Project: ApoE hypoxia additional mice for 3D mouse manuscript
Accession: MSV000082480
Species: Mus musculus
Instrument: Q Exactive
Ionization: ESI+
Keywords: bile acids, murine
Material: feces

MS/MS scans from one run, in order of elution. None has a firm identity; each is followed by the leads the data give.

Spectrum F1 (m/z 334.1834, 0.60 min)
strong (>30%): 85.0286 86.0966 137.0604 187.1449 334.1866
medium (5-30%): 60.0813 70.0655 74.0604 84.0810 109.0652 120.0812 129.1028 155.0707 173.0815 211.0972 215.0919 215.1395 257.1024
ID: Small ions: 137.0604 C8H9O2+, 129.1028 C6H13N2O+, 120.0812 C8H10N+, 109.0652 C7H9O+, 86.0966 C5H12N+, 85.0286 C4H5O2+, 84.0810 C5H10N+, 74.0604 C3H8NO+, 70.0655 C4H8N+, 60.0813 C3H10N+.

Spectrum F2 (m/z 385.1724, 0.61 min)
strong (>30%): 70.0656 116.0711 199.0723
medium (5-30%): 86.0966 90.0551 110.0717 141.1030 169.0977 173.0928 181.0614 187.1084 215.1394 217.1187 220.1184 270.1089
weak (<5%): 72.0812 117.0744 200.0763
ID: Ion C16H25N4O7+, likely [M+H]+ of C16H24N4O7; structure open.
Peak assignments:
m/z 70.0656 C4H8N+
m/z 72.0812 C4H10N+
m/z 86.0966 C5H12N+
m/z 90.0551 C3H8NO2+
m/z 110.0717 C5H8N3+
m/z 116.0711 C5H10NO2+
m/z 141.1030 C7H13N2O+
m/z 169.0977 C8H13N2O2+
m/z 173.0928 C7H13N2O3+
m/z 181.0614 C8H9N2O3+
m/z 187.1084 C8H15N2O3+ (C8H10N2O4 lost)
m/z 199.0723 C8H11N2O4+ (C8H14N2O3 lost)
m/z 215.1394 C10H19N2O3+ (C6H6N2O4 lost)
m/z 217.1187 C9H17N2O4+ (C7H8N2O3 lost)
m/z 220.1184 C9H18NO5+ (C7H7N3O2 lost)
m/z 270.1089 C11H16N3O5+ (C5H9NO2 lost)

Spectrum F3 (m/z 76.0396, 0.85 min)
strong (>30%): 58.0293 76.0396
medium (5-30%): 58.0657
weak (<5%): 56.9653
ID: Ion C2H6NO2+, likely [M+H]+ of C2H5NO2; structure open. Class: Carboxylic acids and derivatives.
Structure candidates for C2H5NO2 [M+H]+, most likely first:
Glycine, NCC(=O)O 0.45
something else 0.55
Peak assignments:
m/z 58.0293 C2H4NO+ (H2O lost)
m/z 76.0396 C2H6NO2+ (precursor)

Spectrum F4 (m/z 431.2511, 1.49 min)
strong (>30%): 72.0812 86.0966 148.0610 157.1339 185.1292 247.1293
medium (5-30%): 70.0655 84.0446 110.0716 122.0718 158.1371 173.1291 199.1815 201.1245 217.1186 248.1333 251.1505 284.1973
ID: Ion C19H35N4O7+, likely [M+H]+ of C19H34N4O7; structure open.
Peak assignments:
m/z 70.0655 C4H8N+
m/z 72.0812 C4H10N+
m/z 84.0446 C4H6NO+
m/z 86.0966 C5H12N+
m/z 110.0716 C5H8N3+
m/z 122.0718 C6H8N3+
m/z 148.0610 C5H10NO4+
m/z 157.1339 C8H17N2O+
m/z 173.1291 C8H17N2O2+
m/z 185.1292 C9H17N2O2+
m/z 199.1815 C11H23N2O+
m/z 201.1245 C9H17N2O3+
m/z 217.1186 C9H17N2O4+
m/z 247.1293 C10H19N2O5+ (C9H16N2O2 lost)
m/z 284.1973 C14H26N3O3+ (C5H9NO4 lost)

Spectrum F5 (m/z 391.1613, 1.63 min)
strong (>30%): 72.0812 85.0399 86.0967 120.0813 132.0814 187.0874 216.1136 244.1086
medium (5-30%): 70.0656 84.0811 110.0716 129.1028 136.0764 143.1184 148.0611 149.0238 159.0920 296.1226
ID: Likely NCC(=O)NC(Cc1c[nH]c2ccccc12)C(=O)NC(CCC(=O)O)C(=O)O or a close isomer (C18H22N4O6, [M+H]+).
Structure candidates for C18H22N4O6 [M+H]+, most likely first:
NCC(=O)NC(Cc1c[nH]c2ccccc12)C(=O)NC(CCC(=O)O)C(=O)O 0.73
something else 0.27
Peak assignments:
m/z 70.0656 C4H8N+
m/z 72.0812 C4H10N+
m/z 84.0811 C5H10N+
m/z 85.0399 C3H5N2O+
m/z 86.0967 C5H12N+
m/z 110.0716 C5H8N3+
m/z 120.0813 C8H10N+
m/z 129.1028 C6H13N2O+
m/z 132.0814 C9H10N+
m/z 136.0764 C8H10NO+
m/z 143.1184 C7H15N2O+
m/z 148.0611 C5H10NO4+
m/z 149.0238 C8H5O3+
m/z 159.0920 C10H11N2+
m/z 187.0874 C11H11N2O+
m/z 216.1136 C12H14N3O+ (C6H9NO5 lost)
m/z 244.1086 C13H14N3O2+ (C5H9NO4 lost)

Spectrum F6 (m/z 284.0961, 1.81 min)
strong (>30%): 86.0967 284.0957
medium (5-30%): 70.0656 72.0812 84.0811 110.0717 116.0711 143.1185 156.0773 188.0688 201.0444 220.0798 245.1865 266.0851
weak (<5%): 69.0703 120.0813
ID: [M+H]+ of C13H17NO4S; best candidate, uncertain: O=C(O)C(CCS)NC(Cc1ccccc1)C(=O)O.
Structure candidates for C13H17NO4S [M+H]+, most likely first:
O=C(O)C(CCS)NC(Cc1ccccc1)C(=O)O 0.65
something else 0.35
Peak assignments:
m/z 69.0703 C5H9+
m/z 70.0656 C4H8N+
m/z 72.0812 C4H10N+
m/z 84.0811 C5H10N+
m/z 86.0967 C5H12N+ (C8H6O4S lost)
m/z 116.0711 C5H10NO2+ (C8H8O2S lost)
m/z 120.0813 C8H10N+ (C5H8O4S lost)
m/z 220.0798 C12H14NOS+ (CH2O2 + H2O lost)
m/z 266.0851 C13H16NO3S+ (H2O lost)
m/z 284.0957 C13H18NO4S+ (precursor)

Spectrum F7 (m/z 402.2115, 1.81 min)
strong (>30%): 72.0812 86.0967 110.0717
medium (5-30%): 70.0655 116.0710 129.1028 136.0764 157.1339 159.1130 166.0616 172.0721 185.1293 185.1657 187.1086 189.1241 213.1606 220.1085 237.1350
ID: Small ions: 172.0721 C6H10N3O3+, 159.1130 C7H15N2O2+, 157.1339 C8H17N2O+, 136.0764 C8H10NO+, 129.1028 C6H13N2O+, 116.0710 C5H10NO2+, 110.0717 C5H8N3+, 86.0967 C5H12N+, 72.0812 C4H10N+, 70.0655 C4H8N+.

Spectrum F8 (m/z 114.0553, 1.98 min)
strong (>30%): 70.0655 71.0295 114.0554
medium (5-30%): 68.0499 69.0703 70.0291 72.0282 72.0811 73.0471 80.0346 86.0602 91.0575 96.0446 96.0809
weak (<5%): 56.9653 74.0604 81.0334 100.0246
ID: Tentative composition C5H8NO2+. Possibly formed in the source. Much of the strong signal is not assigned to this ion.

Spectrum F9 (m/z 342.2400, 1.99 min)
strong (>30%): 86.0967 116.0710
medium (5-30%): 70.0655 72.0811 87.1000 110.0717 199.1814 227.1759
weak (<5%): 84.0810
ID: Tentatively Ile-Ile-Pro, CCC(C)C(N)C(=O)NC(C(=O)N1CCCC1C(=O)O)C(C)CC or a related isomer (C17H31N3O4, [M+H]+). Class: Carboxylic acids and derivatives.
Structure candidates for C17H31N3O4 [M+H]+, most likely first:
Ile-Ile-Pro, CCC(C)C(N)C(=O)NC(C(=O)N1CCCC1C(=O)O)C(C)CC 0.25
Ile-Leu-Pro, CCC(C)C(N)C(=O)NC(CC(C)C)C(=O)N1CCCC1C(=O)O 0.08
Leu-Ile-Pro, CCC(C)C(NC(=O)C(N)CC(C)C)C(=O)N1CCCC1C(=O)O 0.05
Leu-Leu-Pro, CC(C)CC(N)C(=O)NC(CC(C)C)C(=O)N1CCCC1C(=O)O 0.05
something else 0.57
Peak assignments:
m/z 70.0655 C4H8N+
m/z 72.0811 C4H10N+
m/z 84.0810 C5H10N+
m/z 86.0967 C5H12N+
m/z 110.0717 C5H8N3+
m/z 116.0710 C5H10NO2+
m/z 199.1814 C11H23N2O+ (C6H9NO3 lost)
m/z 227.1759 C12H23N2O2+ (C5H9NO2 lost)

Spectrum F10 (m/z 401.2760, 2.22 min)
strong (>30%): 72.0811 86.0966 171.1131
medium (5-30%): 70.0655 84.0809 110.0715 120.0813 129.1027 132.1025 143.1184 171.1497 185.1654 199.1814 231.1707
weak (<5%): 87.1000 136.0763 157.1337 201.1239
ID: Tentatively CCC(C)C(NC(=O)C(NC(=O)C(C)NC(=O)C(N)C(C)C)C(C)C)C(=O)O or a related isomer (C19H36N4O5, [M+H]+).
Peak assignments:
m/z 70.0655 C4H8N+
m/z 72.0811 C4H10N+
m/z 84.0809 C5H10N+
m/z 86.0966 C5H12N+
m/z 110.0715 C5H8N3+
m/z 120.0813 C8H10N+
m/z 129.1027 C6H13N2O+
m/z 132.1025 C6H14NO2+
m/z 136.0763 C8H10NO+
m/z 143.1184 C7H15N2O+
m/z 157.1337 C8H17N2O+
m/z 171.1131 C8H15N2O2+
m/z 171.1497 C9H19N2O+
m/z 185.1654 C10H21N2O+
m/z 199.1814 C11H23N2O+
m/z 201.1239 C9H17N2O3+
m/z 231.1707 C11H23N2O3+ (C8H14N2O2 lost)

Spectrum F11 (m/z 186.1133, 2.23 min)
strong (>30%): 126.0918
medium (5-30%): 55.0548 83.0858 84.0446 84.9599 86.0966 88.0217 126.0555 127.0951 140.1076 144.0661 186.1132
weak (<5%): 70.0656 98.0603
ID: Ion C9H16NO3+, likely [M+H]+ of C9H15NO3; structure open.
Peak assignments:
m/z 55.0548 C4H7+ (C5H9NO3 lost)
m/z 70.0656 C4H8N+ (C5H8O3 lost)
m/z 83.0858 C6H11+ (C3H5NO3 lost)
m/z 84.0446 C4H6NO+ (C5H10O2 lost)
m/z 86.0966 C5H12N+ (C4H4O3 lost)
m/z 98.0603 C5H8NO+ (C4H8O2 lost)
m/z 126.0555 C6H8NO2+ (C3H8O lost)
m/z 126.0918 C7H12NO+ (C2H4O2 lost)
m/z 140.1076 C8H14NO+ (CH2O2 lost)
m/z 144.0661 C6H10NO3+ (C3H6 lost)
m/z 186.1132 C9H16NO3+ (precursor)

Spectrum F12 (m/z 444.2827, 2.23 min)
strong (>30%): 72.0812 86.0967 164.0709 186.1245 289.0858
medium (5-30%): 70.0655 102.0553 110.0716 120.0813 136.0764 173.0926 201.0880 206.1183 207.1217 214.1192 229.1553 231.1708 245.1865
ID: Ion C20H38N5O6+, likely [M+H]+ of C20H37N5O6; structure open.
Peak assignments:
m/z 70.0655 C4H8N+
m/z 72.0812 C4H10N+
m/z 86.0967 C5H12N+
m/z 102.0553 C4H8NO2+
m/z 110.0716 C5H8N3+
m/z 120.0813 C8H10N+
m/z 136.0764 C8H10NO+
m/z 164.0709 C9H10NO2+
m/z 173.0926 C7H13N2O3+
m/z 186.1245 C8H16N3O2+
m/z 201.0880 C8H13N2O4+
m/z 206.1183 C12H16NO2+
m/z 214.1192 C9H16N3O3+
m/z 229.1553 C11H21N2O3+
m/z 231.1708 C11H23N2O3+
m/z 245.1865 C12H25N2O3+ (C8H13N3O3 lost)

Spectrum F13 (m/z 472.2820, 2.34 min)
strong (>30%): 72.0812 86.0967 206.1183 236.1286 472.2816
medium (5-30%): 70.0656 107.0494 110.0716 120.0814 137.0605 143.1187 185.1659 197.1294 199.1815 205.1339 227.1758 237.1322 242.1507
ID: Ion C26H38N3O5+, likely [M+H]+ of C26H37N3O5; structure open. This scan alone may not settle the call.
Structure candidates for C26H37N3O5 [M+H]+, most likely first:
COc1cc(CCC(=O)NCCCN(CCCCN)C(=O)CCc2ccc(O)cc2)ccc1O (in silico) 0.10
COc1cc(CCC(=O)N(CCCCN)CCCNC(=O)CCc2ccc(O)cc2)ccc1O (in silico) 0.04
something else 0.86
Peak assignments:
m/z 70.0656 C4H8N+
m/z 72.0812 C4H10N+
m/z 86.0967 C5H12N+
m/z 107.0494 C7H7O+
m/z 110.0716 C5H8N3+
m/z 120.0814 C8H10N+
m/z 137.0605 C8H9O2+
m/z 143.1187 C7H15N2O+
m/z 185.1659 C10H21N2O+
m/z 197.1294 C10H17N2O2+
m/z 199.1815 C11H23N2O+
m/z 205.1339 C12H17N2O+
m/z 206.1183 C12H16NO2+
m/z 227.1758 C12H23N2O2+
m/z 236.1286 C13H18NO3+
m/z 242.1507 C11H20N3O3+
m/z 472.2816 C26H38N3O5+ (precursor)

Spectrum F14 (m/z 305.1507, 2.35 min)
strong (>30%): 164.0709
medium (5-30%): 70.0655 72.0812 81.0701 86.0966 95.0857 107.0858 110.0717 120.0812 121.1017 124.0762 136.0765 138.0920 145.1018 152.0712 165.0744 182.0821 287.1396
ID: Tentative formulas, best first: C16H21N2O4+ (88% of fragment height). The first would be C16H20N2O4 as [M+H]+. Under C16H21N2O4+: main product ions: 287.1396 C16H19N2O3+, 182.0821 C9H12NO3+, 164.0709 C9H10NO2+, 152.0712 C8H10NO2+, 145.1018 C11H13+, 138.0920 C8H12NO+, 136.0765 C8H10NO+, 124.0762 C7H10NO+, 121.1017 C9H13+, 120.0812 C8H10N+, 107.0858 C8H11+, 95.0857 C7H11+, 86.0966 C5H12N+, 81.0701 C6H9+, 72.0812 C4H10N+, 70.0655 C4H8N+.

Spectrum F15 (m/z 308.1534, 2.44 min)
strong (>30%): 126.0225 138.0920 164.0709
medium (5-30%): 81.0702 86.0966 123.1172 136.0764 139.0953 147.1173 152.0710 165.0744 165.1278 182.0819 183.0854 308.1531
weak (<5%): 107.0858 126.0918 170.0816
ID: Ion C13H26NO5S+, likely [M+H]+ of C13H25NO5S; structure open.
Peak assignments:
m/z 81.0702 C6H9+
m/z 86.0966 C5H12N+
m/z 107.0858 C8H11+
m/z 123.1172 C9H15+ (C4H11NO5S lost)
m/z 126.0225 C2H8NO3S+ (C11H18O2 lost)
m/z 126.0918 C7H12NO+ (C6H14O4S lost)
m/z 136.0764 C8H10NO+ (C5H16O4S lost)
m/z 138.0920 C8H12NO+ (C5H14O4S lost)
m/z 147.1173 C11H15+ (C2H11NO5S lost)
m/z 152.0710 C8H10NO2+ (C5H16O3S lost)
m/z 164.0709 C9H10NO2+ (C4H16O3S lost)
m/z 165.1278 C11H17O+ (C2H9NO4S lost)
m/z 170.0816 C8H12NO3+ (C5H14O2S lost)
m/z 308.1531 C13H26NO5S+ (precursor)

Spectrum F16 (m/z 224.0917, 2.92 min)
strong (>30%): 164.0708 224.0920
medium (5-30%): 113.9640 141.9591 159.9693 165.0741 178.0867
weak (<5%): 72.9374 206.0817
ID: Tentative composition C11H14NO4+. The call may need more than this one scan.
Peak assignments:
m/z 164.0708 C9H10NO2+ (C2H4O2 lost)
m/z 178.0867 C10H12NO2+ (CH2O2 lost)
m/z 206.0817 C11H12NO3+ (H2O lost)
m/z 224.0920 C11H14NO4+ (precursor)

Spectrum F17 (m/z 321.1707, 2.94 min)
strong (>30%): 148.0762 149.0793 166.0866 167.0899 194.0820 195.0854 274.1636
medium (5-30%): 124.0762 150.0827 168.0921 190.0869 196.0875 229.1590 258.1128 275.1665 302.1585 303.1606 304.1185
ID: Tentative composition C18H25O5+. This scan alone may not settle the call. Much of the strong signal is not assigned to this ion.

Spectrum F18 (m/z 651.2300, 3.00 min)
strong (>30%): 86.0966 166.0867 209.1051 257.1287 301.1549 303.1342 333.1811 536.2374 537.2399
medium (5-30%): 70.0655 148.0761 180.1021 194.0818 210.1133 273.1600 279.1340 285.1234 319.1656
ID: Small ions: 86.0966 C5H12N+, 70.0655 C4H8N+.

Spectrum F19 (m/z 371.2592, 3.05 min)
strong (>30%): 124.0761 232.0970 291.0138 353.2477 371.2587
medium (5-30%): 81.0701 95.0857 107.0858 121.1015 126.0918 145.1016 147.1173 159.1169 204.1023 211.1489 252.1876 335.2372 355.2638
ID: Small ions: 159.1169 C12H15+, 147.1173 C11H15+, 145.1016 C11H13+, 126.0918 C7H12NO+, 124.0761 C7H10NO+, 121.1015 C9H13+, 107.0858 C8H11+, 95.0857 C7H11+, 81.0701 C6H9+.

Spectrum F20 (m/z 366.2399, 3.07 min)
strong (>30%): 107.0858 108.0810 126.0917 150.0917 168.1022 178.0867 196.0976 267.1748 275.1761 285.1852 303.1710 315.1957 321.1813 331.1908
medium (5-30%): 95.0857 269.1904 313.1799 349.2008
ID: Reads as calcium adduct ion (CaC15H38N2O5+).

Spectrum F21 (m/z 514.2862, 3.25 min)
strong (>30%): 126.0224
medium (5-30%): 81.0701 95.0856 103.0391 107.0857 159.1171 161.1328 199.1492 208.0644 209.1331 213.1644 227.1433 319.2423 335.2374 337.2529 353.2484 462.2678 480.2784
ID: Ion C26H44NO7S+, likely [M+H]+ of C26H43NO7S; structure open.
Structure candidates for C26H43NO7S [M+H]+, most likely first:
7-oxo-taurodeoxycholate, CC(CCC(=O)NCCS(=O)(=O)O)C1CCC2C3C(=O)CC4CC(O)CCC4(C)C3CC(O)C12C 0.11
CC(CCC(=O)NCCS(=O)(=O)O)C1CCC2C3C(=O)C(O)C4CC(O)CCC4(C)C3CCC12C (in silico) 0.06
something else 0.83
Peak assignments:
m/z 81.0701 C6H9+
m/z 95.0856 C7H11+
m/z 103.0391 C4H7O3+
m/z 107.0857 C8H11+
m/z 126.0224 C2H8NO3S+
m/z 159.1171 C12H15+
m/z 161.1328 C12H17+
m/z 199.1492 C15H19+
m/z 208.0644 C7H14NO4S+
m/z 209.1331 C16H17+
m/z 213.1644 C16H21+
m/z 227.1433 C16H19O+
m/z 319.2423 C24H31+ (C2H13NO7S lost)
m/z 335.2374 C24H31O+ (C2H13NO6S lost)
m/z 337.2529 C24H33O+ (C2H11NO6S lost)
m/z 353.2484 C24H33O2+ (C2H11NO5S lost)

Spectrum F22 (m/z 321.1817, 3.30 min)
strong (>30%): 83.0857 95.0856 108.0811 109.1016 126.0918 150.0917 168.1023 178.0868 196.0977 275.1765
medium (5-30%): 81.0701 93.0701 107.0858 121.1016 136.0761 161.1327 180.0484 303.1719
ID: Tentative composition C17H25N2O4+. The call may need more than this one scan.
Peak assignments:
m/z 81.0701 C6H9+
m/z 83.0857 C6H11+
m/z 93.0701 C7H9+
m/z 95.0856 C7H11+
m/z 107.0858 C8H11+
m/z 108.0811 C7H10N+
m/z 109.1016 C8H13+
m/z 121.1016 C9H13+
m/z 126.0918 C7H12NO+ (C10H13NO3 lost)
m/z 136.0761 C8H10NO+ (C9H15NO3 lost)
m/z 150.0917 C9H12NO+ (C8H13NO3 lost)
m/z 161.1327 C12H17+ (C5H8N2O4 lost)
m/z 168.1023 C9H14NO2+ (C8H11NO2 lost)
m/z 178.0868 C10H12NO2+ (C7H13NO2 lost)
m/z 196.0977 C10H14NO3+ (C7H11NO lost)
m/z 275.1765 C16H23N2O2+ (CH2O2 lost)
m/z 303.1719 C17H23N2O3+ (H2O lost)

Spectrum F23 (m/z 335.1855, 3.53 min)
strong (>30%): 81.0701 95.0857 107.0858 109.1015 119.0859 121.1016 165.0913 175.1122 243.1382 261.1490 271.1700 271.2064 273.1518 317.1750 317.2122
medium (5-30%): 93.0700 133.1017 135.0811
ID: Ion C19H27O5+, likely [M+H]+ of C19H26O5; structure open.
Peak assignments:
m/z 81.0701 C6H9+
m/z 93.0700 C7H9+
m/z 95.0857 C7H11+
m/z 107.0858 C8H11+
m/z 109.1015 C8H13+
m/z 119.0859 C9H11+
m/z 121.1016 C9H13+
m/z 133.1017 C10H13+
m/z 135.0811 C9H11O+
m/z 165.0913 C10H13O2+ (C9H14O3 lost)
m/z 175.1122 C12H15O+ (C7H12O4 lost)
m/z 243.1382 C16H19O2+ (C3H8O3 lost)
m/z 261.1490 C16H21O3+ (C3H6O2 lost)
m/z 271.1700 C18H23O2+ (CH2O2 + H2O lost)
m/z 317.1750 C19H25O4+ (H2O lost)

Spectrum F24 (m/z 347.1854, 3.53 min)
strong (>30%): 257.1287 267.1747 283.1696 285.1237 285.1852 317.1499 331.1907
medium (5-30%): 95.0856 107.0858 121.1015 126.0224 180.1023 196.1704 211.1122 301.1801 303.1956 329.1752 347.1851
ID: The ion is C20H27O5+.
Peak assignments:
m/z 95.0856 C7H11+
m/z 107.0858 C8H11+
m/z 121.1015 C9H13+
m/z 211.1122 C15H15O+ (C5H12O4 lost)
m/z 267.1747 C19H23O+ (CH4O4 lost)
m/z 283.1696 C19H23O2+ (CH2O2 + H2O lost)
m/z 285.1852 C19H25O2+ (CH2O3 lost)
m/z 301.1801 C19H25O3+ (CH2O2 lost)
m/z 303.1956 C19H27O3+ (CO2 lost)
m/z 329.1752 C20H25O4+ (H2O lost)
m/z 347.1851 C20H27O5+ (precursor)

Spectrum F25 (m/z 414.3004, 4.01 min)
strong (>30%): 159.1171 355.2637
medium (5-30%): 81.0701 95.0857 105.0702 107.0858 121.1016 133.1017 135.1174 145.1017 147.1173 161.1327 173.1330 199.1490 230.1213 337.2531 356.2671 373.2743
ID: Tentatively Glycoursodeoxycholic acid, CC(CCC(=O)NCC(=O)O)C1CCC2C3C(O)CC4CC(O)CCC4(C)C3CCC12C or a related isomer (C26H43NO5, [M+H-2H2O]+).
Structure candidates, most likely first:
Glycoursodeoxycholic acid, CC(CCC(=O)NCC(=O)O)C1CCC2C3C(O)CC4CC(O)CCC4(C)C3CCC12C as [M+H-2H2O]+ 0.20
Glycohyodeoxycholic acid, CC(CCC(=O)NCC(=O)O)C1CCC2C3CC(O)C4CC(O)CCC4(C)C3CCC12C as [M+H-2H2O]+ 0.08
CC(CCC(=O)O)C1CCC2C3C(O)CC4CC(OC(=O)CN)CCC4(C)C3CCC12C as [M+H-2H2O]+ 0.07
CC(CCC(=O)NCC(=O)O)C1CCC2C3CC=C4CC(O)CCC4(C)C3CCC12C as [M+H-H2O]+ 0.04
something else 0.61
Peak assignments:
m/z 81.0701 C6H9+
m/z 95.0857 C7H11+
m/z 105.0702 C8H9+
m/z 107.0858 C8H11+
m/z 121.1016 C9H13+
m/z 133.1017 C10H13+
m/z 135.1174 C10H15+
m/z 145.1017 C11H13+
m/z 147.1173 C11H15+
m/z 159.1171 C12H15+
m/z 161.1327 C12H17+
m/z 173.1330 C13H17+
m/z 199.1490 C15H19+
m/z 337.2531 C24H33O+ (C2H7NO2 lost)
m/z 355.2637 C24H35O2+ (C2H5NO lost)
m/z 373.2743 C24H37O3+ (C2H3N lost)
